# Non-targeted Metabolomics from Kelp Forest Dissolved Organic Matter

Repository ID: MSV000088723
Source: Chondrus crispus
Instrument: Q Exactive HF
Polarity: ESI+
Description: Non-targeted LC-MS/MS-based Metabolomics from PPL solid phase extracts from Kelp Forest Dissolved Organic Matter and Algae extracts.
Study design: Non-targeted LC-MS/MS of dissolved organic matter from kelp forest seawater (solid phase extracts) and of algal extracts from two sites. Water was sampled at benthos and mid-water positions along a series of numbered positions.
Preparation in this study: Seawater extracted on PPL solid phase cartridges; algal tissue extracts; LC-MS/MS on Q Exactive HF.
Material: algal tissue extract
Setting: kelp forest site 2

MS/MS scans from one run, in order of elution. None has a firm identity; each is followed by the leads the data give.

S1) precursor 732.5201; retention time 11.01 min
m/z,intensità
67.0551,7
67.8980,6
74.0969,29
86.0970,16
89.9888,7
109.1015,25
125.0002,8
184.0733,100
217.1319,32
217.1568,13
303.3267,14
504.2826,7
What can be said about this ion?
Small ions: 109.1015 C8H13+, 86.0970 C5H12N+, 74.0969 C4H12N+. No formula scored well. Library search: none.

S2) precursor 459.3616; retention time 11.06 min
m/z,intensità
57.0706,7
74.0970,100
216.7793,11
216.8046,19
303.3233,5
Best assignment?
Small ions: 74.0970 C4H12N+. Tentative formulas, best first: C25H51N2O3S+ (44% of fragment height). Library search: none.

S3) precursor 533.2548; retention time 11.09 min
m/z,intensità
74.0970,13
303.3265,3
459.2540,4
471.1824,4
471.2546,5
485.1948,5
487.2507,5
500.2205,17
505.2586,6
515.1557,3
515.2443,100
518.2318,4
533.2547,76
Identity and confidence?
C33H33N4O3+; most likely C33H32N4O3 as [M+H]+. No structure assigned. Likely class: Tetrapyrroles and derivatives.
Peaks: 74.0970 C4H12N+ | 471.2546 C32H31N4+ loss of CH2O3 | 487.2507 C32H31N4O+ loss of CH2O2 | 515.2443 C33H31N4O2+ loss of H2O | 533.2547 C33H33N4O3+ precursor

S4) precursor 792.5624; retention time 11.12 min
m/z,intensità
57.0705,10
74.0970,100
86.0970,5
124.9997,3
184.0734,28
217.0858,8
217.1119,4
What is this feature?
Small ions: 86.0970 C5H12N+, 74.0970 C4H12N+. No formula scored well. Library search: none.

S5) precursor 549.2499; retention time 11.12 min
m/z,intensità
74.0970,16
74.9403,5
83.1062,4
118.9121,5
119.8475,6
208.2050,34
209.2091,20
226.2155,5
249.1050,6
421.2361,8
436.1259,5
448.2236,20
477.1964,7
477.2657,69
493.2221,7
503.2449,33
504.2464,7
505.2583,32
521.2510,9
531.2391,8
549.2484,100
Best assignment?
Mass differences fit CH2O2 to 503.2449. Small ions: 74.0970 C4H12N+. No formula scored well. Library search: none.

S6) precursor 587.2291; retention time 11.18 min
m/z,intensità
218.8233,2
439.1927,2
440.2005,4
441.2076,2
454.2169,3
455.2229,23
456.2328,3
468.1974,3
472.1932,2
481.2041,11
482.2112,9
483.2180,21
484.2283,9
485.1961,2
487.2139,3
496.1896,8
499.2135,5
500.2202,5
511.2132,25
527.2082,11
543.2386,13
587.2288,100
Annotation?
C35H31N4O5+; most likely C35H30N4O5 as [M+H]+. No structure assigned. Likely class: Tetrapyrroles and derivatives.
Peaks: 454.2169 C33H28NO+ | 456.2328 C33H30NO+ | 468.1974 C33H26NO2+ | 472.1932 C32H26NO3+ | 481.2041 C32H25N4O+ | 484.2283 C34H30NO2+ | 487.2139 C31H27N4O2+ | 496.1896 C32H24N4O2+• | 499.2135 C32H27N4O2+ loss of C3H4O3 | 511.2132 C33H27N4O2+ loss of C2H4O3 | 527.2082 C33H27N4O3+ loss of C2H4O2 | 587.2288 C35H31N4O5+ precursor
Candidates for C35H30N4O5 [M+H]+, with the chance of each: C=CC1=C(C)c2cc3[nH]c(c(C=CC(=O)O)c3C)c3c4nc(cc5[nH]c(cc1n2)c(C)c5C=C)C(C)=C4C(=O)C3C(=O)OC 0.30 | other 0.70

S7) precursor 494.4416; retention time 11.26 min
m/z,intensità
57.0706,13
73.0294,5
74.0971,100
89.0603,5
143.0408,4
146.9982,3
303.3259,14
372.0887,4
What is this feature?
Ion formula probably C27H60NO6+. This spectrum alone may not be enough to confirm it.
Peaks: 57.0706 C4H9+ | 73.0294 C3H5O2+

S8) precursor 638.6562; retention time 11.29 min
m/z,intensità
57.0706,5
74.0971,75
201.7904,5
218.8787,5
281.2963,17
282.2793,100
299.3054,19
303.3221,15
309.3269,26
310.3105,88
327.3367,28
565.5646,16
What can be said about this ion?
Small ions: 74.0971 C4H12N+. Tentative formulas, best first: C40H84N3O2+ (61% of fragment height). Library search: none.
